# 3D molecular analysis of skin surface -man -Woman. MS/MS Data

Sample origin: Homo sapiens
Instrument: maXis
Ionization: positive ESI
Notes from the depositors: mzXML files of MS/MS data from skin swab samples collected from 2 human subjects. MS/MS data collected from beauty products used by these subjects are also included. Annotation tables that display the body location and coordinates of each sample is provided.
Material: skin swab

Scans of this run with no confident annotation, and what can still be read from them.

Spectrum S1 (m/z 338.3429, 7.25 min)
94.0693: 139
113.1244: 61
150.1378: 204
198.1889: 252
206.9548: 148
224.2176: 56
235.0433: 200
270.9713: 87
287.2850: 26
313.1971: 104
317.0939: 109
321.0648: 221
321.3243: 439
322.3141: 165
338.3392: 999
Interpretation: Ion formula probably C22H44NO+. This scan alone may not settle the call. Much of the strong signal is not assigned to this ion.

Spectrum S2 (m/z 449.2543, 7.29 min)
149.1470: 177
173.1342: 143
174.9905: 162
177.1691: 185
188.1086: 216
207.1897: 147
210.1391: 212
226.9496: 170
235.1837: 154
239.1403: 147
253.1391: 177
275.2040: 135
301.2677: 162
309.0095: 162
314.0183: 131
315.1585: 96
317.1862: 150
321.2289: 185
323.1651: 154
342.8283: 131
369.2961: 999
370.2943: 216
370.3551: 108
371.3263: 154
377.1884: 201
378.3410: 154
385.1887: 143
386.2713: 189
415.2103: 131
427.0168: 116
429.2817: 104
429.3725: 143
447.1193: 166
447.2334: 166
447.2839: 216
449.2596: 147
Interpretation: Composition C20H42NaO7S+; not identified further. This scan alone may not settle the call.

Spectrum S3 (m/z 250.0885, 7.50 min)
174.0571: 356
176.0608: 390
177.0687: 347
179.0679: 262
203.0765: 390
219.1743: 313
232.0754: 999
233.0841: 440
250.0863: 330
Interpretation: Ion formula probably C16H12NO2+. (p = 0.73).
Fragment ions: m/z 177.0687 C14H9+; m/z 232.0754 C16H10NO+; m/z 250.0863 C16H12NO2+ (precursor)
Chance of each structure for C16H11NO2 [M+H]+: 2-Cyano-3,3-diphenylacrylic acid, N#CC(C(=O)O)=C(c1ccccc1)c1ccccc1 0.20; something else 0.80

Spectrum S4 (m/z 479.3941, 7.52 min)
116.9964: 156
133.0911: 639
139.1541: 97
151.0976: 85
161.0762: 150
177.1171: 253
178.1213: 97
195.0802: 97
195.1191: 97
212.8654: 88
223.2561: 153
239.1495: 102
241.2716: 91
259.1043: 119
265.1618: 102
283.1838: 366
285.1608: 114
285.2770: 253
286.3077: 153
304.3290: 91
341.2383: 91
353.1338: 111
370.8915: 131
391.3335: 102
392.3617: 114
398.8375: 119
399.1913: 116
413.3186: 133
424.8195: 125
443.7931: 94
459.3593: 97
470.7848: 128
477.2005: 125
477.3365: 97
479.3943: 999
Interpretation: Ion formula probably C26H55O7+. Much of the strong signal is not assigned to this ion.

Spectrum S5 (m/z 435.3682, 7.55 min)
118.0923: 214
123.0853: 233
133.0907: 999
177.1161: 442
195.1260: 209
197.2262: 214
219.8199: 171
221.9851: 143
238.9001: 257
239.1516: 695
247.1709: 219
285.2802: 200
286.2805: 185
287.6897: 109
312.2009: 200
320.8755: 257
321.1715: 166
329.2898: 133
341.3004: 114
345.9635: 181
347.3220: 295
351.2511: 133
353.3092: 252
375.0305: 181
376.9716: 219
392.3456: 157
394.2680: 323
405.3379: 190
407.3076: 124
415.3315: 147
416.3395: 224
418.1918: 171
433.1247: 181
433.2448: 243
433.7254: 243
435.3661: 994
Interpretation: Ion formula probably C24H51O6+. Much of the strong signal is not assigned to this ion.

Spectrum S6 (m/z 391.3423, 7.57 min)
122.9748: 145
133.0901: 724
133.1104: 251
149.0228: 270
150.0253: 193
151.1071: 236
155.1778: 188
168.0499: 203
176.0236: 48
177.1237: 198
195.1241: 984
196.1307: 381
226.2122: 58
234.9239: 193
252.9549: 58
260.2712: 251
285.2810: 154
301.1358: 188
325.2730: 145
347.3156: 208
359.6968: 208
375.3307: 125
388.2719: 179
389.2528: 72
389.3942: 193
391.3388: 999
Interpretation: C22H47O5+; most likely C22H46O5 as [M+H]+. No structure assigned. Much of the strong signal is not assigned to this ion.

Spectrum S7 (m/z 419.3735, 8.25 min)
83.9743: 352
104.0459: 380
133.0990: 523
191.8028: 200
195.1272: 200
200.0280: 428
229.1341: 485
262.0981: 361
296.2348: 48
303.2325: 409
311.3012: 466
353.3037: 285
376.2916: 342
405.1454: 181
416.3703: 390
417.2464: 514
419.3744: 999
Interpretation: Ion formula probably C24H51O5+. This scan alone may not settle the call. Much of the strong signal is not assigned to this ion.

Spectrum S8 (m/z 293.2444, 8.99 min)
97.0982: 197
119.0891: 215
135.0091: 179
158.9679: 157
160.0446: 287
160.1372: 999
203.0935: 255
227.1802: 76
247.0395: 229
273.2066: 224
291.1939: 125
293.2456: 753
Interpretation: Ion formula probably C14H33N2O4+. Much of the strong signal is not assigned to this ion.

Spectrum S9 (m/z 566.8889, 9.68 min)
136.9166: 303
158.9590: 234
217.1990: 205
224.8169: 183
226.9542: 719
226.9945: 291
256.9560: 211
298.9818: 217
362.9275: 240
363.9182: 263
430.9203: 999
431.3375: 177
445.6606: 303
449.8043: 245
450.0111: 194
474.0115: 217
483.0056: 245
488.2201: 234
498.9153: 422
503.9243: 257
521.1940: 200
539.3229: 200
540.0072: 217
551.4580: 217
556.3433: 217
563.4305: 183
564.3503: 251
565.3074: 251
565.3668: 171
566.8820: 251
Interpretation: Reads as inorganic or metal-containing ion. This scan alone may not settle the call. (p = 0.75)

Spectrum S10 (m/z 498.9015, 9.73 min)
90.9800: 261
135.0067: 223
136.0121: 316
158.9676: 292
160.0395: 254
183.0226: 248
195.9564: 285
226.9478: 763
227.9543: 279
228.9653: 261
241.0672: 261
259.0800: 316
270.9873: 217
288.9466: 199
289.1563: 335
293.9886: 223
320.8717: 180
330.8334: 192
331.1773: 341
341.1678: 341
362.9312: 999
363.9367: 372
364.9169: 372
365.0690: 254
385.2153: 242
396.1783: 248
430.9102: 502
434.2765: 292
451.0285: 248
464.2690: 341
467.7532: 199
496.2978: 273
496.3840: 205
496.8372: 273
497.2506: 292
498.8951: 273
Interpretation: Reads as inorganic or metal-containing ion. This scan alone may not settle the call. (p = 0.57)

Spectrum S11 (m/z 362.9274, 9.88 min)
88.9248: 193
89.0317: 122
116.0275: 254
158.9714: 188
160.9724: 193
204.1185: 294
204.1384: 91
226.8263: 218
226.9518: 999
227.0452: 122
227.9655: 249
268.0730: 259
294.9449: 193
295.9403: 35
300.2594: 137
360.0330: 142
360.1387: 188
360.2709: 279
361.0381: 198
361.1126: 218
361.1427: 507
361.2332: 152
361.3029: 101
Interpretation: Reads as inorganic or metal-containing ion. This scan alone may not settle the call. (p = 0.66)
